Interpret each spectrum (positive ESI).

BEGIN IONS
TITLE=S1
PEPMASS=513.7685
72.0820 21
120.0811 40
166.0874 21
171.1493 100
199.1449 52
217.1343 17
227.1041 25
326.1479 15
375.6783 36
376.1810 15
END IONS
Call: Fragments with one fitting formula: 171.1493 C9H19N2O+, 120.0811 C8H10N+. Commonly read as 120.0811 (phenylalanine immonium), though other structures fit. Elutes at 285 s.

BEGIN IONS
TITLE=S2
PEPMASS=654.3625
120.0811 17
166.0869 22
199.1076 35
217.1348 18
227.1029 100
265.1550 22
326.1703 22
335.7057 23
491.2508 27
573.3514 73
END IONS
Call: Fragments with one fitting formula: 120.0811 C8H10N+. Commonly read as 120.0811 (phenylalanine immonium), though other structures fit. Elutes at 288 s.

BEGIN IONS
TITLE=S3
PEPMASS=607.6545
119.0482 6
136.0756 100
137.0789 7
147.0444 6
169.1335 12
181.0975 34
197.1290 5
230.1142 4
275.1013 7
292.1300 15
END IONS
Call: Fragments with one fitting formula: 169.1335 C9H17N2O+, 136.0756 C8H10NO+. Commonly read as 136.0756 (tyrosine immonium), though other structures fit. Elutes at 288 s.

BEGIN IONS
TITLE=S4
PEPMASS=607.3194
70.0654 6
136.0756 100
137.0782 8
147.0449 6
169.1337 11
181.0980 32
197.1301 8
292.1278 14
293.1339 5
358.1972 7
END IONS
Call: Fragments with one fitting formula: 169.1337 C9H17N2O+, 136.0756 C8H10NO+, 70.0654 C4H8N+. Commonly read as 136.0756 (tyrosine immonium), though other structures fit. Elutes at 289 s.

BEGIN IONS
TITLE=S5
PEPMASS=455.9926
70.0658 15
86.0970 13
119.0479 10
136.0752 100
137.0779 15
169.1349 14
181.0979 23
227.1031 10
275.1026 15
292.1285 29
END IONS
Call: Fragments with one fitting formula: 86.0970 C5H12N+, 70.0658 C4H8N+. Commonly read as 70.0658 (proline immonium), though other structures fit. Elutes at 290 s.

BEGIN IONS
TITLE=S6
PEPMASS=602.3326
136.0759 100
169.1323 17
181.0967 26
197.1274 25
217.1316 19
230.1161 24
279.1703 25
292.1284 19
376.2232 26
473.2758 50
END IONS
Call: Fragments with one fitting formula: 136.0759 C8H10NO+. Commonly read as 136.0759 (tyrosine immonium), though other structures fit. Elutes at 290 s.

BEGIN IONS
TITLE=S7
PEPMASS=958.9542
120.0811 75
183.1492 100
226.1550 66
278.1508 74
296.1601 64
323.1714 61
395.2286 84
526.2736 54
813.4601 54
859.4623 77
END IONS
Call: Fragments with one fitting formula: 120.0811 C8H10N+. Commonly read as 120.0811 (phenylalanine immonium), though other structures fit. Elutes at 298 s.

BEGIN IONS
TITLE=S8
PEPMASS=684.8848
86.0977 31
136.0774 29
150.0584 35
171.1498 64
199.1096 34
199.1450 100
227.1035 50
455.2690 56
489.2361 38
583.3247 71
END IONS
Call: Fragments with one fitting formula: 171.1498 C9H19N2O+. Elutes at 299 s.

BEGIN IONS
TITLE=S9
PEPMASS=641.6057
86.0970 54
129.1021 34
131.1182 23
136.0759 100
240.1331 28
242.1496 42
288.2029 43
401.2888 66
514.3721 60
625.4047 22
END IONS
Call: Fragments with one fitting formula: 136.0759 C8H10NO+, 131.1182 C6H15N2O+, 129.1021 C6H13N2O+, 86.0970 C5H12N+. Commonly read as 136.0759 (tyrosine immonium), 86.0970 (leucine or isoleucine immonium), though other structures fit. Elutes at 301 s.

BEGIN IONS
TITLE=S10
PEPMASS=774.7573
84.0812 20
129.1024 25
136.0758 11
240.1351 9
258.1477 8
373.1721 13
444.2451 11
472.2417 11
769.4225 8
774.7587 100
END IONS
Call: Fragments with one fitting formula: 136.0758 C8H10NO+, 129.1024 C6H13N2O+, 84.0812 C5H10N+. Commonly read as 136.0758 (tyrosine immonium), 84.0812 (lysine or pipecolate immonium), though other structures fit. Elutes at 301 s.

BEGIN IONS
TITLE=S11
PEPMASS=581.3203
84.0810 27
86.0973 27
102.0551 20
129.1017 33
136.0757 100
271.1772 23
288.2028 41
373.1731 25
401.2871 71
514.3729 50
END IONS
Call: Fragments with one fitting formula: 136.0757 C8H10NO+, 102.0551 C4H8NO2+, 84.0810 C5H10N+. Commonly read as 136.0757 (tyrosine immonium), 84.0810 (lysine or pipecolate immonium), though other structures fit. Elutes at 302 s.

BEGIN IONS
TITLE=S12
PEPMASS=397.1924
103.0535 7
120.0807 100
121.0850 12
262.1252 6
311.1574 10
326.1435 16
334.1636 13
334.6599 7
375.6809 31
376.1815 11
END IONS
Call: Fragments with one fitting formula: 120.0807 C8H10N+, 103.0535 C8H7+. Commonly read as 120.0807 (phenylalanine immonium), though other structures fit. Elutes at 304 s.

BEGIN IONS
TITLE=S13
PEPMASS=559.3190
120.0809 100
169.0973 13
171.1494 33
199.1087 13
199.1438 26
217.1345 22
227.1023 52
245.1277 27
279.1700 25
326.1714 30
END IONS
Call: Fragments with one fitting formula: 171.1494 C9H19N2O+, 120.0809 C8H10N+. Commonly read as 120.0809 (phenylalanine immonium), though other structures fit. Elutes at 306 s.

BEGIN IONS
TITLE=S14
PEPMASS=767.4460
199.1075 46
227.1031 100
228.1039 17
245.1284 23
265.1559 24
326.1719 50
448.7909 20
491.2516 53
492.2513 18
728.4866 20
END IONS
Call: No annotation. Elutes at 307 s.

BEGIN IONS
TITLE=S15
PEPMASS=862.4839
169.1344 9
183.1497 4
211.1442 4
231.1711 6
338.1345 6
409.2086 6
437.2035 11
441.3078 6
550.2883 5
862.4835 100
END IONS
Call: No confident match or formula. Elutes at 309 s.

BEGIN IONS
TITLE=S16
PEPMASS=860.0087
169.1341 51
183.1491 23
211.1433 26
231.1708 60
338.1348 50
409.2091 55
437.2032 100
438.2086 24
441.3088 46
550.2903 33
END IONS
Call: Fragments with one fitting formula: 169.1341 C9H17N2O+. Elutes at 309 s.

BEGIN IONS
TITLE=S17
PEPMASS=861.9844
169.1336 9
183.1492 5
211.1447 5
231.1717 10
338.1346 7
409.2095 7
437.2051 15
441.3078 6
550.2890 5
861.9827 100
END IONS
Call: Fragments with one fitting formula: 169.1336 C9H17N2O+. Elutes at 311 s.

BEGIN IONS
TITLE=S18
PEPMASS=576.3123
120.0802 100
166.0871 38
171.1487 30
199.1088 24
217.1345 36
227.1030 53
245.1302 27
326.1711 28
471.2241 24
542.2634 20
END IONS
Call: Fragments with one fitting formula: 120.0802 C8H10N+. Commonly read as 120.0802 (phenylalanine immonium), though other structures fit. Elutes at 311 s.

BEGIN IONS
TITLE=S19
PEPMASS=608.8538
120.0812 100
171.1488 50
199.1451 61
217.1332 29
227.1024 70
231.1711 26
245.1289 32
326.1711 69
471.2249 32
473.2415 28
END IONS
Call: Fragments with one fitting formula: 120.0812 C8H10N+. Commonly read as 120.0812 (phenylalanine immonium), though other structures fit. Elutes at 315 s.

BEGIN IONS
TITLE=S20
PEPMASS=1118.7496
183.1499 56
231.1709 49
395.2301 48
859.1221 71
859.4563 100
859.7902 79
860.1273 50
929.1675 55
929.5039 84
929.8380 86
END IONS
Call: Unassigned. Elutes at 320 s.

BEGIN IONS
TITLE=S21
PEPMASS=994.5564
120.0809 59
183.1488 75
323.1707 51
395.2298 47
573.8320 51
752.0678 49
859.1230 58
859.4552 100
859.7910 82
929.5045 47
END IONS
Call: Fragments with one fitting formula: 120.0809 C8H10N+. Commonly read as 120.0809 (phenylalanine immonium), though other structures fit. Elutes at 325 s.

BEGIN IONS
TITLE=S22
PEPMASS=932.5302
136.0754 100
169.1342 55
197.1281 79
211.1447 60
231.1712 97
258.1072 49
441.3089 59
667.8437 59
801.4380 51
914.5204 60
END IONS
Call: Losses from the precursor: H2O to 914.5204. Elutes at 328 s.

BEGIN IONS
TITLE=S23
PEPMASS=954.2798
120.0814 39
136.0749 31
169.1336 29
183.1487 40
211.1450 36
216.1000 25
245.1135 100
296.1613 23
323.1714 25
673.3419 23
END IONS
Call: Fragments with one fitting formula: 169.1336 C9H17N2O+, 120.0814 C8H10N+. Commonly read as 120.0814 (phenylalanine immonium), though other structures fit. Elutes at 330 s.

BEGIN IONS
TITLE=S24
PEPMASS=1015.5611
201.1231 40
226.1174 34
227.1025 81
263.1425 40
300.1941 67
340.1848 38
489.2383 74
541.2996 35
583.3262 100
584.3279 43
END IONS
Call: No annotation. Elutes at 341 s.

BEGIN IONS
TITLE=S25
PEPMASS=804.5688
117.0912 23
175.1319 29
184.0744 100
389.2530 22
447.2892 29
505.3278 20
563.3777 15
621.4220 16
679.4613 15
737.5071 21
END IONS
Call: Fragments with one fitting formula: 117.0912 C6H13O2+. Elutes at 618 s.

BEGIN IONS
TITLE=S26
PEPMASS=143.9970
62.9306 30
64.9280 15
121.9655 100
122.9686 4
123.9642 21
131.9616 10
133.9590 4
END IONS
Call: Reads as inorganic or metal-containing ion. Elutes at 781 s.

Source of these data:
Source given for the study: food fermentation metagenome
Acquired on: maXis
Preparation in this study: Standard ethanol extraction; C18 reversed-phase UHPLC on a Bruker maXis Impact, positive polarity LC-MS/MS.
Sample metadata: material: feta cheese; extract: ethanol; method: C18 RP-UHPLC, positive, maXis Impact; food category: Cheese_blend_of_milks_semi_hard_or_soft
Title: GFOP - Food - Plate7 cheese
